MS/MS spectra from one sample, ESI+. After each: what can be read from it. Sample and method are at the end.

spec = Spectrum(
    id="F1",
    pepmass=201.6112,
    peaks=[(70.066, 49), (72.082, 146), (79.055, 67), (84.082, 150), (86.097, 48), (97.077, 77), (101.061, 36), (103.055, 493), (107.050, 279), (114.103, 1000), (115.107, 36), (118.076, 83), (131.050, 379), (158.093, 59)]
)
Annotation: Formula: undetermined. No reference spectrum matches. Retention 8.8 min.

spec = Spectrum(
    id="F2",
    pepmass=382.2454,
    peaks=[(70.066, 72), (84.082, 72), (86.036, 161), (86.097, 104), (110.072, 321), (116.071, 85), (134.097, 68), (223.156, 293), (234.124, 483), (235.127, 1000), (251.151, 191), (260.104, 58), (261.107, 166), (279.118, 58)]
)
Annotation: Ion formula C18H32N5O4+; adduct and structure open. Class: Polypeptides. Retention 9.1 min.
Annotated peaks: m/z 251.151 C12H19N4O2+; m/z 234.124 C12H16N3O2+; m/z 223.156 C11H19N4O+; m/z 134.097 C9H12N+; m/z 116.071 C5H10NO2+; m/z 110.072 C5H8N3+; m/z 86.097 C5H12N+; m/z 84.082 C5H10N+; m/z 70.066 C4H8N+

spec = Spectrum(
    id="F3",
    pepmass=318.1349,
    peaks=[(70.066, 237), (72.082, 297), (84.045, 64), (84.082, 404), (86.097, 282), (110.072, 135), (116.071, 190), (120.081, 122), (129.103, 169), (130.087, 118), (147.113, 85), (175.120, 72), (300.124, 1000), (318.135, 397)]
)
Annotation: Ion formula probably C17H20NO5+. The call may need more than this one scan. Retention 8.7 min.
Structure candidates for C17H19NO5 [M+H]+, most likely first: CC(C)C(NC(=O)C=CC=Cc1ccc2c(c1)OCO2)C(=O)O 0.10; CC(CCNC(=O)C=CC=Cc1ccc2c(c1)OCO2)C(=O)O (in silico) 0.03; other 0.87
Annotated peaks: m/z 318.135 C17H20NO5+ precursor; m/z 300.124 C17H18NO4+; m/z 130.087 C6H12NO2+; m/z 120.081 C8H10N+; m/z 116.071 C5H10NO2+; m/z 86.097 C5H12N+; m/z 84.082 C5H10N+; m/z 84.045 C4H6NO+; m/z 72.082 C4H10N+; m/z 70.066 C4H8N+

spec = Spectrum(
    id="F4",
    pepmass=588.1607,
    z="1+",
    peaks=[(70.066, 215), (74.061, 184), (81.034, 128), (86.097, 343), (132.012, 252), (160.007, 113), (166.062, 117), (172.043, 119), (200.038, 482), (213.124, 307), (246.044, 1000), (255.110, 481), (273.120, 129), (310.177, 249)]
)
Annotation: By mass alone: 86.097 C5H12N+, 81.034 C5H5O+, 74.061 C3H8NO+, 70.066 C4H8N+. Often a marker: 86.097 (leucine or isoleucine immonium), 70.066 (proline immonium); isomers are possible. Formula: undetermined. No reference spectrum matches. Retention 9.0 min.

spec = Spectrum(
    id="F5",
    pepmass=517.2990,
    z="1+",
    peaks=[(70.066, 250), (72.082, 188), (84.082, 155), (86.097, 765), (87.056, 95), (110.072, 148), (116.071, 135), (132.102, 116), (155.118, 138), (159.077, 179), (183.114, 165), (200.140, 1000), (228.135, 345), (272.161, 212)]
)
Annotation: Ion formula probably C22H41N6O8+. Retention 9.0 min.
Annotated peaks: m/z 272.161 C12H22N3O4+; m/z 228.135 C10H18N3O3+; m/z 200.140 C9H18N3O2+; m/z 183.114 C9H15N2O2+; m/z 159.077 C6H11N2O3+; m/z 155.118 C8H15N2O+; m/z 132.102 C6H14NO2+; m/z 116.071 C5H10NO2+; m/z 110.072 C5H8N3+; m/z 87.056 C3H7N2O+; m/z 86.097 C5H12N+; m/z 84.082 C5H10N+; m/z 72.082 C4H10N+; m/z 70.066 C4H8N+

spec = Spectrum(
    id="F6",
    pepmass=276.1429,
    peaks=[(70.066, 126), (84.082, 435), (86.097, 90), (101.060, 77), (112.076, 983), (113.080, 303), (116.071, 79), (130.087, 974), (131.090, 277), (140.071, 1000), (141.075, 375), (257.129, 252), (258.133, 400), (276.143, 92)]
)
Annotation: Ion C15H19N2O3+, likely [M+H]+ of C15H18N2O3; structure open. What was isolated is the M+1 isotope of that ion. Retention 9.0 min.

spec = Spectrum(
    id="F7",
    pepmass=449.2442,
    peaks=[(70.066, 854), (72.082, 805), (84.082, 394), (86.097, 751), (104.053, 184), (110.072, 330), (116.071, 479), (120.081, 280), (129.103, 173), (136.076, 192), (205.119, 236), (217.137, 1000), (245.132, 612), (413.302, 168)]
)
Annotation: By mass alone: 120.081 C8H10N+, 116.071 C5H10NO2+, 110.072 C5H8N3+, 86.097 C5H12N+, 84.082 C5H10N+, 72.082 C4H10N+, 70.066 C4H8N+. Often a marker: 120.081 (phenylalanine immonium), 110.072 (histidine immonium), 86.097 (leucine or isoleucine immonium); isomers are possible. Formula candidates: C19H37N4O6S+ 0.10. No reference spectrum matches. Retention 8.8 min.

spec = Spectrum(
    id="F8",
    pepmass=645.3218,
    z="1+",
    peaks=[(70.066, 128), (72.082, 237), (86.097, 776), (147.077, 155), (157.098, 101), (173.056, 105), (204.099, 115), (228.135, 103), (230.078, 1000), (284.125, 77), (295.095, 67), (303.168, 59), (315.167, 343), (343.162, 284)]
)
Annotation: By mass alone: 173.056 C6H9N2O4+, 147.077 C5H11N2O3+, 86.097 C5H12N+, 72.082 C4H10N+, 70.066 C4H8N+. Often a marker: 86.097 (leucine or isoleucine immonium); isomers are possible. Formula: undetermined. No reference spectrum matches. Retention 9.0 min.

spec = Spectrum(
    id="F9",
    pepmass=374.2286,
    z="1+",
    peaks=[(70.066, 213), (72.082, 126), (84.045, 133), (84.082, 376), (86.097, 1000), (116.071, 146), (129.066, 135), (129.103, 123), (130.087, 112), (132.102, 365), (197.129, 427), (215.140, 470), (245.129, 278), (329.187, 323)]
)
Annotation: Ion formula probably C17H32N3O6+. Retention 9.1 min.
Structure candidates for C17H31N3O6 [M+H]+, most likely first: Ile-Glu-Ile, CCC(C)C(N)C(=O)NC(CCC(=O)O)C(=O)NC(C(=O)O)C(C)CC 0.09; Leu-Glu-Ile, CCC(C)C(NC(=O)C(CCC(=O)O)NC(=O)C(N)CC(C)C)C(=O)O 0.07; Ile-Glu-Leu, CCC(C)C(N)C(=O)NC(CCC(=O)O)C(=O)NC(CC(C)C)C(=O)O 0.05; Glu-Leu-Ile, CCC(C)C(NC(=O)C(CC(C)C)NC(=O)C(N)CCC(=O)O)C(=O)O 0.05; other 0.74
Annotated peaks: m/z 245.129 C14H17N2O2+; m/z 215.140 C10H19N2O3+; m/z 197.129 C10H17N2O2+; m/z 132.102 C6H14NO2+; m/z 130.087 C6H12NO2+; m/z 129.103 C6H13N2O+; m/z 129.066 C5H9N2O2+; m/z 116.071 C5H10NO2+; m/z 86.097 C5H12N+; m/z 84.082 C5H10N+; m/z 84.045 C4H6NO+; m/z 72.082 C4H10N+; m/z 70.066 C4H8N+

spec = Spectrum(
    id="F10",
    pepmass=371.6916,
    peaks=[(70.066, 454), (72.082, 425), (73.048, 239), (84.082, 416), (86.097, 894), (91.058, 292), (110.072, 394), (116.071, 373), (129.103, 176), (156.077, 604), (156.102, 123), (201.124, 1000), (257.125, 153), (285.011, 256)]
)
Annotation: Reads as siloxane background ion. This scan alone may not settle the call. Retention 8.7 min.

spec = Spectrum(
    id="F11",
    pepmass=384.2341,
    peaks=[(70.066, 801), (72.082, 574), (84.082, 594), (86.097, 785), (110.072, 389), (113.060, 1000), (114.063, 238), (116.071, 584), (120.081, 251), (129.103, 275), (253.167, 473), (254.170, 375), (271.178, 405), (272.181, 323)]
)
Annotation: Ion formula probably C18H31N4O5+. What was isolated is the M+1 isotope of that ion. Retention 8.7 min.

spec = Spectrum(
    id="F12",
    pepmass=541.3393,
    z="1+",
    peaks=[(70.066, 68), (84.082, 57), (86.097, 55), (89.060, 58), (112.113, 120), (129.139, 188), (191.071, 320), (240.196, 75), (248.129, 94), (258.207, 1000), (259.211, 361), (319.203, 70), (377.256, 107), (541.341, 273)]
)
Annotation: Ion C30H45N4O5+, likely [M+H]+ of C30H44N4O5; structure open. This scan alone may not settle the call. Retention 9.1 min.
Annotated peaks: m/z 541.341 C30H45N4O5+ precursor; m/z 377.256 C20H33N4O3+; m/z 319.203 C18H27N2O3+; m/z 258.207 C14H28NO3+; m/z 248.129 C14H18NO3+; m/z 240.196 C14H26NO2+; m/z 191.071 C11H11O3+; m/z 129.139 C7H17N2+; m/z 112.113 C7H14N+; m/z 86.097 C5H12N+; m/z 84.082 C5H10N+; m/z 70.066 C4H8N+

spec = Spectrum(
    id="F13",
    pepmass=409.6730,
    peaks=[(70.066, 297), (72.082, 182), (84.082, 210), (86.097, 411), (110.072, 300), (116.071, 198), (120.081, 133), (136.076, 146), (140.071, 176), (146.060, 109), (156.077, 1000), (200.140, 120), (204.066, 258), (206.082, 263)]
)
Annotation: By mass alone: 156.077 C6H10N3O2+, 120.081 C8H10N+, 116.071 C5H10NO2+, 86.097 C5H12N+, 84.082 C5H10N+, 72.082 C4H10N+, 70.066 C4H8N+. Often a marker: 86.097 (leucine or isoleucine immonium), 84.082 (lysine or pipecolate immonium), 70.066 (proline immonium); isomers are possible. Formula: undetermined. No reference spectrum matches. Retention 8.8 min.

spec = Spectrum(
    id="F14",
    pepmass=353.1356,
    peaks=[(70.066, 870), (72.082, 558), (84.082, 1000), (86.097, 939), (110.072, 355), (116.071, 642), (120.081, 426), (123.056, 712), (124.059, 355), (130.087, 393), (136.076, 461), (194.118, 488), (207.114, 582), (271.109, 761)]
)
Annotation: Ion formula probably C16H21N2O7+. This scan alone may not settle the call. Retention 8.9 min.
Annotated peaks: m/z 271.109 C15H15N2O3+; m/z 207.114 C11H15N2O2+; m/z 194.118 C11H16NO2+; m/z 136.076 C8H10NO+; m/z 130.087 C6H12NO2+; m/z 123.056 C6H7N2O+; m/z 120.081 C8H10N+; m/z 116.071 C5H10NO2+; m/z 86.097 C5H12N+; m/z 84.082 C5H10N+; m/z 72.082 C4H10N+; m/z 70.066 C4H8N+

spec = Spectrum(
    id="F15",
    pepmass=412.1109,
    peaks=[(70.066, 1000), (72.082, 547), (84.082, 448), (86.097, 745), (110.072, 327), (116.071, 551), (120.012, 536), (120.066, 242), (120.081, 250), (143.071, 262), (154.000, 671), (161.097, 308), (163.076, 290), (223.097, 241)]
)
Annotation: By mass alone: 120.081 C8H10N+, 120.066 C4H10NO3+, 116.071 C5H10NO2+, 86.097 C5H12N+, 84.082 C5H10N+, 72.082 C4H10N+, 70.066 C4H8N+. Often a marker: 120.081 (phenylalanine immonium), 86.097 (leucine or isoleucine immonium), 84.082 (lysine or pipecolate immonium); isomers are possible. Formula: undetermined. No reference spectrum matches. Retention 8.8 min.

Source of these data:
Species: Mus musculus
Instrument: Q-Exactive
Study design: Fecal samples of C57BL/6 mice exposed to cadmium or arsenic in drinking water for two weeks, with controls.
This injection: method: nanoLC Q-Exactive positive DDA; strain: C57BL/6; medium: drinking water; material: feces; time: 2 weeks exposure
Data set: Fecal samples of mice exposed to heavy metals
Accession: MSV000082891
